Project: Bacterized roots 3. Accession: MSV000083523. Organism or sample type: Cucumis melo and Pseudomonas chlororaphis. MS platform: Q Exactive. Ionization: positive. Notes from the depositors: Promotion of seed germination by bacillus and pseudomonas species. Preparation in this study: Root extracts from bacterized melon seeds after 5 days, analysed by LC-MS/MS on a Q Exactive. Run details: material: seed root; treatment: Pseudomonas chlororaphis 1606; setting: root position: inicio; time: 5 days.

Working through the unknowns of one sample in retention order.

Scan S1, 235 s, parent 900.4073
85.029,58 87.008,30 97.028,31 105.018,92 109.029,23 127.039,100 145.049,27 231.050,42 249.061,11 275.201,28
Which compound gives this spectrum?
Tentative composition C39H66NO22+.
Assigned peaks: 85.029 C4H5O2+; 87.008 C3H3O3+; 97.028 C5H5O2+; 105.018 C3H5O4+; 109.029 C6H5O2+; 127.039 C6H7O3+; 145.049 C6H9O4+; 231.050 C9H11O7+; 249.061 C9H13O8+; 275.201 C18H27O2+

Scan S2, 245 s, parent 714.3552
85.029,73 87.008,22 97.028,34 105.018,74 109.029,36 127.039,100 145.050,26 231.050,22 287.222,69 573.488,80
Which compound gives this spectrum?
Tentative composition C31H56NO17+.
Assigned peaks: 85.029 C4H5O2+; 87.008 C3H3O3+; 97.028 C5H5O2+; 105.018 C3H5O4+; 109.029 C6H5O2+; 127.039 C6H7O3+; 145.050 C6H9O4+; 231.050 C9H11O7+; 287.222 C16H31O4+

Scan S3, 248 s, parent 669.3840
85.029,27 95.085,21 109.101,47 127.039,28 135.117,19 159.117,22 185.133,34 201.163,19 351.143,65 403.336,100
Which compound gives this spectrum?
Small ions: 159.117 C12H15+, 135.117 C10H15+, 127.039 C6H7O3+, 109.101 C8H13+, 95.085 C7H11+, 85.029 C4H5O2+. Tentative formulas, best first: C33H58NaO12+ (score 0.14, explains 100%); C39H57O7S+ (score 0.08, explains 100%).

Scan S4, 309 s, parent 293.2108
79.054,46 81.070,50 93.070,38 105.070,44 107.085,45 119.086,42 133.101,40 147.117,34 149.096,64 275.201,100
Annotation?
Tentatively the lipid FA 18:4;O (C18H28O3, [M+H]+).
Assigned peaks: 79.054 C6H7+; 81.070 C6H9+; 93.070 C7H9+; 105.070 C8H9+ (loss of C10H20O3); 107.085 C8H11+ (loss of C10H18O3); 119.086 C9H11+ (loss of C9H18O3); 133.101 C10H13+ (loss of C8H16O3); 147.117 C11H15+ (loss of C7H14O3); 149.096 C10H13O+ (loss of C8H16O2); 275.201 C18H27O2+ (loss of H2O)

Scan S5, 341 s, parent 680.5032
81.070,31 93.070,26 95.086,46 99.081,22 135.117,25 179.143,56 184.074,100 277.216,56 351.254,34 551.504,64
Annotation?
Small ions: 135.117 C10H15+, 99.081 C6H11O+, 95.086 C7H11+, 93.070 C7H9+, 81.070 C6H9+. Tentative formulas, best first: C39H71NO6P+ (score 0.27, explains 85%).

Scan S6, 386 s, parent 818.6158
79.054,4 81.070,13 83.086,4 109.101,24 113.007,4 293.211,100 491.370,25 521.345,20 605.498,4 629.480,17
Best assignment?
Small ions: 109.101 C8H13+, 81.070 C6H9+.

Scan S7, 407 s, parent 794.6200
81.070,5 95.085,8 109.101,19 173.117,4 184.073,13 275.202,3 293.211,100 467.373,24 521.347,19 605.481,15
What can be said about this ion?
Small ions: 109.101 C8H13+, 95.085 C7H11+.

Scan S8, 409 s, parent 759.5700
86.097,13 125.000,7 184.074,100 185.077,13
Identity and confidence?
Likely the lipid PC 34:2 (C42H80NO8P, [M+H]+). What was isolated is the M+1 isotope of that ion.

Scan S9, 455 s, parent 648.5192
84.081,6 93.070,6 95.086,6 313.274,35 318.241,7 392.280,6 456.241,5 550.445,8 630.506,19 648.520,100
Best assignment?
Tentative composition C39H70NO6+. This scan alone may not settle the call.
Assigned peaks: 84.081 C5H10N+; 93.070 C7H9+; 95.086 C7H11+; 313.274 C19H37O3+; 392.280 C23H38NO4+; 550.445 C33H60NO5+ (loss of C6H10O); 648.520 C39H70NO6+ precursor

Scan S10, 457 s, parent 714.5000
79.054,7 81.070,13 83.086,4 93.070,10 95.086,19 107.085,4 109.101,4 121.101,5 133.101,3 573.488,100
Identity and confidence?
Small ions: 95.086 C7H11+, 93.070 C7H9+, 81.070 C6H9+, 79.054 C6H7+.
